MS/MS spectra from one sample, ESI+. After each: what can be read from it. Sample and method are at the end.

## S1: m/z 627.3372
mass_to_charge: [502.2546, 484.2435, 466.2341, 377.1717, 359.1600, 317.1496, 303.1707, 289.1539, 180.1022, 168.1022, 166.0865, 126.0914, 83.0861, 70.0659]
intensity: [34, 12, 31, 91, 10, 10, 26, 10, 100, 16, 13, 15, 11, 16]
ann: ["C26H36N3O7+", null, "C26H32N3O5+", "C19H25N2O6+", "C19H23N2O5+", "C17H21N2O4+", "C17H23N2O3+", null, "C10H14NO2+", "C9H14NO2+", "C9H12NO2+", "C7H12NO+", "C6H11+", "C4H8N+"]
Assignment: Ion C33H47N4O8+, likely [M+H]+ of C33H46N4O8; structure open. Class: Tetrapyrroles and derivatives. Confidence 0.88. Retention time: 3.5 min.

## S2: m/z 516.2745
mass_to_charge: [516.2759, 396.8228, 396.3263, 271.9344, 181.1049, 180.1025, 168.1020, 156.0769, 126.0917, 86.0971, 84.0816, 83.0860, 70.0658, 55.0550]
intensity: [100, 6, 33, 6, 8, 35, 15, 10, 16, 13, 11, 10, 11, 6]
ann: ["C27H43NNaO5S+ (precursor)", null, "C25H43NNaO+", null, null, "C10H14NO2+", "C9H14NO2+", null, "C7H12NO+", "C5H12N+", "C5H10N+", "C6H11+", "C4H8N+", "C4H7+"]
Assignment: Best ion formula, uncertain: C27H43NNaO5S+. Another ion of the same compound would help confirm this. Confidence 0.72. Retention time: 3.5 min.

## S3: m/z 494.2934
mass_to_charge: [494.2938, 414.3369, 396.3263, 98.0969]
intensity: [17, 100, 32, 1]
ann: ["C27H44NO5S+ (precursor)", "C27H44NO2+ loss of SO3", "C27H42NO+ loss of H2O4S", null]
Assignment: Ion C27H44NO5S+, likely [M+H]+ of C27H43NO5S; structure open. Confidence 0.76. Retention time: 3.5 min.
Possible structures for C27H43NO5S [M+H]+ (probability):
CC1CCC2C(C)C3CCC4C(CC5C4CC(=O)C4CC(OS(=O)(=O)O)CCC45C)C3CN2C1 (in silico) (0.10)
CC1CCC2C(C)C3CCC4C(CC5C4CC(OS(=O)(=O)O)C4CC(=O)CCC45C)C3CN2C1 (in silico) (0.03)
other (0.87)

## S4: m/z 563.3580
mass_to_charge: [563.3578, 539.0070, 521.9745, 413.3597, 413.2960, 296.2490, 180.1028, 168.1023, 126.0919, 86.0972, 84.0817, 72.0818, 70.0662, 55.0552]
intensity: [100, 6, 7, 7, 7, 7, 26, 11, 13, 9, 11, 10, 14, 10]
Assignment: Fragments with one fitting formula: 126.0919 C7H12NO+, 86.0972 C5H12N+. Retention time: 3.5 min.

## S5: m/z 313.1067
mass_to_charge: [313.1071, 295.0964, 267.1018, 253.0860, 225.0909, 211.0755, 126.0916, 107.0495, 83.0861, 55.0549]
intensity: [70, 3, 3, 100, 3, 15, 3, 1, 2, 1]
ann: ["C18H17O5+ (precursor)", null, null, "C16H13O3+ loss of C2H4O2", null, "C14H11O2+", null, null, null, null]
Assignment: Best ion formula, uncertain: C18H17O5+. Confidence 0.63. Retention time: 3.4 min.
Possible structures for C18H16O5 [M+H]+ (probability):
Combretastatin D-1, O=C1CCc2ccc(O)c(c2)Oc2ccc(cc2)C2OC2CO1 (0.26)
O=C1CCc2ccc(O)c(c2)Oc2cccc(c2)C2OC2CO1 (0.04)
other (0.70)

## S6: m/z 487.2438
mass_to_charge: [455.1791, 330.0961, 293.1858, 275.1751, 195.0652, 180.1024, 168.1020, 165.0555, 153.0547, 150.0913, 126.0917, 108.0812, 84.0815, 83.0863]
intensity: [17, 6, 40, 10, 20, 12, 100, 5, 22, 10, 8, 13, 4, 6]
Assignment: Ranked ion formulas (unconfirmed): C26H35N2O7+ (80% of fragment height). Fragments with one fitting formula: 126.0917 C7H12NO+, 108.0812 C7H10N+, 83.0863 C6H11+. Retention time: 3.5 min.

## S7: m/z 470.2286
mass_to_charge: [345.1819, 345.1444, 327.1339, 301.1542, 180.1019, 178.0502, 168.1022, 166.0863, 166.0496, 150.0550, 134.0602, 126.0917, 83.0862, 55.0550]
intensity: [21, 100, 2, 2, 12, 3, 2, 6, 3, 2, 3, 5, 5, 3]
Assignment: Fragments with one fitting formula: 126.0917 C7H12NO+, 83.0862 C6H11+. Retention time: 3.5 min.

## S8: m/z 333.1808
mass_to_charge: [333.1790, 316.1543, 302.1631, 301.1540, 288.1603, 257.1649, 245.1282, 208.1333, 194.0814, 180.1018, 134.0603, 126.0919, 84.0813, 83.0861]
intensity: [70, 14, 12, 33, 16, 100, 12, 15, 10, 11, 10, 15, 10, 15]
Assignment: Neutral losses: NH3 to 316.1543, CH3NO to 288.1603. Fragments with one fitting formula: 126.0919 C7H12NO+, 84.0813 C5H10N+, 83.0861 C6H11+. Retention time: 3.5 min.

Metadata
Sample origin: Homo sapiens
Acquired on: Q Exactive
Method: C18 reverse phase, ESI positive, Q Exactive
Material: feces
Time: visit T1
Clinical group: rheumatoid arthritis
Treatment: anti-inflammatory diet
Extract: methanol-water (1:1)
Data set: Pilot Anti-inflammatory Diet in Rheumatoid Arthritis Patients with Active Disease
Tags: rheumatoid arthritis, diet
Repository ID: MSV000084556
